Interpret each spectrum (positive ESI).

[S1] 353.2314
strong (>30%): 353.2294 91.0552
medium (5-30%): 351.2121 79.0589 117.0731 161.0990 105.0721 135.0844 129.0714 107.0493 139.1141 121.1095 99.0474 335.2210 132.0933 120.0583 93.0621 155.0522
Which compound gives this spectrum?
Tentative composition C20H33O5+. RT = 180 s

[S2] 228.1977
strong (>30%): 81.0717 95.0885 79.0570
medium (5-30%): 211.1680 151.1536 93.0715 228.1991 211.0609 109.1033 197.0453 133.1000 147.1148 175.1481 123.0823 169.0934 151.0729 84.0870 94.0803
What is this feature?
Tentative composition C13H26NO2+. A better scan would help confirm this. Some main peaks are unassigned, so the spectrum may be mixed. RT = 180 s

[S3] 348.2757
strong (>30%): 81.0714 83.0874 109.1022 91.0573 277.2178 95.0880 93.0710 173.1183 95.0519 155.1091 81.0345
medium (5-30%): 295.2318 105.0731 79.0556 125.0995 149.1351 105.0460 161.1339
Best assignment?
Tentative composition C18H38NO5+. RT = 173 s

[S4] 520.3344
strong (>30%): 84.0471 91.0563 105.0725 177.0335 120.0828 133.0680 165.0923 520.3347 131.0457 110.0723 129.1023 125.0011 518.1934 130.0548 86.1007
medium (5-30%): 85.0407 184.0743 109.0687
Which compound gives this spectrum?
Tentative composition C22H50NO12+. A better scan would help confirm this. Some main peaks are unassigned, so the spectrum may be mixed. RT = 148 s

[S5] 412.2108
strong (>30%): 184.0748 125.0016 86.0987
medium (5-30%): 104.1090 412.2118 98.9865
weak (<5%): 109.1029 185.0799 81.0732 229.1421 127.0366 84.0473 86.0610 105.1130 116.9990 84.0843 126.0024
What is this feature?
A weak lead: LPC 9:1;O, C17H34NO8P, [M+H]+. (p = 0.51). RT = 149 s.
Fragment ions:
- 412.2118 precursor
- 125.0016 C2H6O4P+
- 109.1029 C8H13+

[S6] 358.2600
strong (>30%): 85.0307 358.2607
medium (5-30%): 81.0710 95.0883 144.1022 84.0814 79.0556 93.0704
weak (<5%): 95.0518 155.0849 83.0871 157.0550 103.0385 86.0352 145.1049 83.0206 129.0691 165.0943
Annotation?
The ion is C19H36NO5+. Some main peaks are unassigned, so the spectrum may be mixed. RT = 169 s

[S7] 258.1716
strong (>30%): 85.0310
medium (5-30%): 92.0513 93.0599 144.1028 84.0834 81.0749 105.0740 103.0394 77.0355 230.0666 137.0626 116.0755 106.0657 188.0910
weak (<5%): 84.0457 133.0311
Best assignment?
Tentative composition C13H24NO4+. A better scan would help confirm this. Some main peaks are unassigned, so the spectrum may be mixed. RT = 149 s

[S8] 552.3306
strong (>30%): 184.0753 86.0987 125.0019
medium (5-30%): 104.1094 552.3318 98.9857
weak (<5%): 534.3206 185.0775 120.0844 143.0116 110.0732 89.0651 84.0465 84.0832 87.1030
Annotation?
A weak lead: PC 18:1;O, C26H50NO9P, [M+H]+. (p = 0.74). RT = 169 s.
Fragment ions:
- 552.3318 precursor
- 534.3206 C26H49NO8P+ (H2O lost)
- 98.9857 H4O4P+

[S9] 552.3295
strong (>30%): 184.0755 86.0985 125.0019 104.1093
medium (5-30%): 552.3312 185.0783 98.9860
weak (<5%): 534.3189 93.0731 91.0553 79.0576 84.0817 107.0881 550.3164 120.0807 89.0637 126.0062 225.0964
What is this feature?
A weak lead: PC 18:1;O, C26H50NO9P, [M+H]+. (p = 0.73). RT = 168 s.
Fragment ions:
- 552.3312 precursor
- 534.3189 C26H49NO8P+ (H2O lost)
- 98.9860 H4O4P+
- 91.0553 C7H7+
- 84.0817 C5H10N+

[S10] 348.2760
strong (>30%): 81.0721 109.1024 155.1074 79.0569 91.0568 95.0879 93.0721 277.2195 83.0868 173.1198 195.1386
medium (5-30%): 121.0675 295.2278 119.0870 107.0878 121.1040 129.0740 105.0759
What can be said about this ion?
The ion is C18H38NO5+. Some main peaks are unassigned, so the spectrum may be mixed. RT = 171 s

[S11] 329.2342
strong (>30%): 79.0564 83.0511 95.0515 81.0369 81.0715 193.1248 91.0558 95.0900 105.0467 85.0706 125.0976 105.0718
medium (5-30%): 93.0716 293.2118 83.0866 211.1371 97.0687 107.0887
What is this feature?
Tentative composition C18H33O5+. A better scan would help confirm this. Some main peaks are unassigned, so the spectrum may be mixed. RT = 177 s

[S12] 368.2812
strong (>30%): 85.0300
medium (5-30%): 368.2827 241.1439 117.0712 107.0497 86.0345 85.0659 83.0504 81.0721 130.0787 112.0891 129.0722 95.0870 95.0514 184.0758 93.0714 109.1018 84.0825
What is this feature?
Tentative composition C21H38NO4+. Class: Fatty Acyls. (p = 0.57). RT = 182 s.
Fragment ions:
- 368.2827 precursor
- 241.1439 C13H21O4+
- 117.0712 C9H9+
- 109.1018 C8H13+
- 107.0497 C7H7O+
- 95.0870 C7H11+
- 93.0714 C7H9+
- 85.0659 C5H9O+
- 85.0300 C4H5O2+
- 84.0825 C5H10N+
- 83.0504 C5H7O+

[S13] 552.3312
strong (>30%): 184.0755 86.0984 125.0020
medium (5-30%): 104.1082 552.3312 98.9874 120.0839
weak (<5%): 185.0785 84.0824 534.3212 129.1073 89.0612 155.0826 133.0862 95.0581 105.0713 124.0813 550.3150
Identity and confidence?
A weak lead: PC 18:1;O, C26H50NO9P, [M+H]+. (p = 0.73). RT = 167 s.
Fragment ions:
- 552.3312 precursor
- 534.3212 C26H49NO8P+ (H2O lost)
- 104.1082 C5H14NO+
- 86.0984 C5H12N+
- 84.0824 C5H10N+

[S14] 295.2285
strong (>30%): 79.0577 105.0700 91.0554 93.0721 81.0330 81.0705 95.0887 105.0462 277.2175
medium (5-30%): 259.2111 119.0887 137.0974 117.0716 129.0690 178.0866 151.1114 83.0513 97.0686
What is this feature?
Tentative composition C18H31O3+. RT = 173 s

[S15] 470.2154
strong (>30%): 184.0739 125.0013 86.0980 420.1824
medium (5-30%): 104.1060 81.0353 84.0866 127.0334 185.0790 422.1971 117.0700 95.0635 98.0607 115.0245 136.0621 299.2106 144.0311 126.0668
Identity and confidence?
A weak lead: PC 11:1;O2, C19H36NO10P, [M+H]+. (p = 0.58). RT = 145 s.
Fragment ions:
- 422.1971 C18H33NO8P+ (CH4O2 lost)
- 144.0311 C5H6NO4+
- 136.0621 C4H10NO4+
- 125.0013 C2H6O4P+
- 117.0700 C9H9+
- 104.1060 C5H14NO+
- 98.0607 C5H8NO+
- 86.0980 C5H12N+
- 81.0353 C5H5O+

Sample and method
Mass spectrometer: maXis
This injection: run type: pooled QC
Study: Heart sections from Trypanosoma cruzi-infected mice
